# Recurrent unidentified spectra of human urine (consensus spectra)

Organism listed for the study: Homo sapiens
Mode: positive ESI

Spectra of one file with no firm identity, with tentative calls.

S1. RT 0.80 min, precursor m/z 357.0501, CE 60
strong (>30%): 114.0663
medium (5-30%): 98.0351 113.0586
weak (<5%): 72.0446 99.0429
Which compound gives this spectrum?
Tentative formulas, best first: C12H13N4O7S+ (score 0.79, explains 100%). The first would be C12H12N4O7S as [M+H]+. If C12H13N4O7S+: main product ions: 114.0663 C4H8N3O+, 98.0351 C3H4N3O+. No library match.

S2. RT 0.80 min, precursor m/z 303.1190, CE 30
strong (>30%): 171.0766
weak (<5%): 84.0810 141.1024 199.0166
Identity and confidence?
Tentative composition C12H19N2O7+.
Peak assignments: 171.0766 C7H11N2O3+ loss of C5H8O4
Ranked candidates for C12H18N2O7 [M+H]+: 0.22 O=c1[nH]c(=O)n(C2OC(CO)C(O)C2O)cc1CCCO; 0.05 COCCc1cn(C2OC(CO)C(O)C2O)c(=O)[nH]c1=O; 0.05 Cc1cn(C2OC(CO)C(O)C2O)c(=O)n(CCO)c1=O (in silico); 0.68 none of these

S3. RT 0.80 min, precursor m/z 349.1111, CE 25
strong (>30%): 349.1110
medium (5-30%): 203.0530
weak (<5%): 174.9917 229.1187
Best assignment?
C12H22NaO10+; most likely C12H22O10 as [M+Na]+. No structure assigned.
Peak assignments: 349.1110 C12H22NaO10+ precursor; 203.0530 C6H12NaO6+ loss of C6H10O4
Ranked candidates for C12H22O10 [M+Na]+: 0.30 Neohesperidose, CC1OC(OC2C(O)OC(CO)C(O)C2O)C(O)C(O)C1O; 0.12 Robinose, CC1OC(OCC2OC(O)C(O)C(O)C2O)C(O)C(O)C1O; 0.08 beta-Fucp-(1->3)-Glcp, CC1OC(OC2C(O)C(O)OC(CO)C2O)C(O)C(O)C1O; 0.07 beta-Glcp-(1->3)-Fucp, CC1OC(O)C(O)C(OC2OC(CO)C(O)C(O)C2O)C1O; 0.43 none of these
